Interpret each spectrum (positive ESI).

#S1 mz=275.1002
118.0569 ... 3%, 121.0698 ... 3%, 124.0872 ... 10%, 129.0704 ... 5% C10H9+, 130.0707 ... 5%, 156.0088 ... 5%, 156.0800 ... 16% C11H10N+, 159.0885 ... 6%, 168.0814 ... 4% C12H10N+, 181.0508 ... 4% C9H9O4+ (loss of C5H6N2), 184.0721 ... 12%, 188.0717 ... 5% C11H10NO2+ (loss of C3H5NO2), 195.0899 ... 100% C13H11N2+ (loss of CH4O4), 196.0913 ... 18%, 197.0938 ... 3%, 202.0876 ... 9% C12H12NO2+ (loss of C2H3NO2), 207.0908 ... 4%, 209.1065 ... 15%, 224.0914 ... 3%, 237.0986 ... 4%, 255.1133 ... 14%, 273.1178 ... 8%
-> Ion C14H15N2O4+, likely [M+H]+ of C14H14N2O4; structure open. A better scan would help confirm this. Estimated probability 0.75. Elutes at 3.4 min.
Possible structures for C14H14N2O4 [M+H]+ (probability): CC1(C(=O)O)NC(C(=O)O)Cc2c1[nH]c1ccccc21 25%; O=C(O)CC1NC(C(=O)O)Cc2c1[nH]c1ccccc21 (in silico) 4%; none of these 71%

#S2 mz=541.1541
153.0546 ... 2%, 156.0793 ... 3%, 177.0493 ... 4%, 185.0391 ... 7%, 203.0509 ... 24%, 213.1226 ... 3%, 361.0870 ... 7% C16H18NaO8+, 379.0977 ... 100% C16H20NaO9+, 380.1011 ... 22%, 397.1053 ... 3%, 500.0876 ... 2%, 538.2031 ... 3%, 538.2477 ... 3%, 539.2059 ... 3%, 541.1520 ... 43% precursor
-> [M+Na]+ of C22H30O14; a weak lead is COc1cc(C=CC(=O)OCC2OC(CO)(OC3OC(CO)C(O)C(O)C3O)C(O)C2O)ccc1O or something close to it. Estimated probability 0.52. Elutes at 3.5 min.
Possible structures for C22H30O14 [M+Na]+ (probability): Arillatose B, COc1cc(C=CC(=O)OCC2OC(OC3(CO)OC(CO)C(O)C3O)C(O)C(O)C2O)ccc1O 17%; COc1cc(C=CC(=O)OCC2OC(CO)(OC3OC(CO)C(O)C(O)C3O)C(O)C2O)ccc1O 6%; Sibiricose A5, COc1cc(C=CC(=O)OC2C(O)C(CO)OC2(CO)OC2OC(CO)C(O)C(O)C2O)ccc1O 5%; none of these 72%

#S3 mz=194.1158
77.0440 ... 1%, 79.0571 ... 2%, 91.0564 ... 2%, 93.0722 ... 10%, 98.9750 ... 1%, 103.0562 ... 43%, 104.0603 ... 3%, 105.0707 ... 1%, 107.0505 ... 9% C7H7O+ (loss of C4H9NO), 108.0561 ... 1%, 118.0654 ... 2%, 119.0697 ... 2%, 120.0815 ... 100% C8H10N+ (loss of C3H6O2), 121.0845 ... 10%, 135.0446 ... 9% C8H7O2+ (loss of C3H9N), 136.0472 ... 2%, 192.0985 ... 2%
-> Best ion formula, uncertain: C11H16NO2+. Another ion of the same compound would help confirm this. Estimated probability 0.74. Elutes at 3.5 min.

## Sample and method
Source given for the study: food metagenome
Acquired on: maXis
This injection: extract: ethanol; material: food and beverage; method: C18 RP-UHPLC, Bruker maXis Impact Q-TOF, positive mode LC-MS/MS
Data set: Global Foodomics dataset 3500
